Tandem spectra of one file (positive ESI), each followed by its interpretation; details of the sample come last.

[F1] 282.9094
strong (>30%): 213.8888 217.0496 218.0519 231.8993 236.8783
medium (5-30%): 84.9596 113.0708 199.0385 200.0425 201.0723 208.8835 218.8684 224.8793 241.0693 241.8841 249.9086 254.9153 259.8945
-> Likely inorganic or metal-containing ion. tR 12.3 min.

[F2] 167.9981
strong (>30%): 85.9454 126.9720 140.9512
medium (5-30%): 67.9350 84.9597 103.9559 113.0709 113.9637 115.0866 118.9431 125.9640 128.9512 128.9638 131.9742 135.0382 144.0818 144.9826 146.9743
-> Likely inorganic or metal-containing ion. tR 12.3 min.

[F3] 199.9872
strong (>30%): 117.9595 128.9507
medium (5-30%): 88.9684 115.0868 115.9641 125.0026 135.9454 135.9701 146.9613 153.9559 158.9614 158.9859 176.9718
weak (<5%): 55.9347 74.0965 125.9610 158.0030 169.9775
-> Likely inorganic or metal-containing ion. tR 12.2 min.

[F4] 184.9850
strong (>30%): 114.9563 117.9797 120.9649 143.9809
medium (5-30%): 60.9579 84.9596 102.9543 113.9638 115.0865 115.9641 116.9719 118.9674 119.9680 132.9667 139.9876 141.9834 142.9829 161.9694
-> Likely inorganic or metal-containing ion. tR 12.3 min.

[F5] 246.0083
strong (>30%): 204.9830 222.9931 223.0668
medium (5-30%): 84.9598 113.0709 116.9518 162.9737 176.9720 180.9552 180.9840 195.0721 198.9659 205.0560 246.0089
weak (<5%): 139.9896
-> Likely inorganic or metal-containing ion. This scan alone may not settle the call. tR 12.2 min.

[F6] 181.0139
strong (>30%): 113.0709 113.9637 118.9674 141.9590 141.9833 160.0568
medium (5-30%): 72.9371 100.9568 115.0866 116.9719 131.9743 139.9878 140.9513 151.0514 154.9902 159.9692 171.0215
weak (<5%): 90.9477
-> Likely inorganic or metal-containing ion. tR 12.3 min.

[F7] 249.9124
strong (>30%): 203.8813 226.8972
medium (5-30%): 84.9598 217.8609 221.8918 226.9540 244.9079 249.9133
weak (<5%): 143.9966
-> Likely inorganic or metal-containing ion. tR 12.3 min.

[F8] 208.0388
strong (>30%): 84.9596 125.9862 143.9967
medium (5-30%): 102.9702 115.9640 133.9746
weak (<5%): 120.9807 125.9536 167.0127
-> Likely calcium adduct ion: CaC7H10N3O2+. tR 12.2 min.

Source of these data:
Organism: Pan troglodytes
MS platform: Q Exactive
Material: feces
Method: LC-MS/MS, Q Exactive, DDA
Extract: 50% methanol
Title: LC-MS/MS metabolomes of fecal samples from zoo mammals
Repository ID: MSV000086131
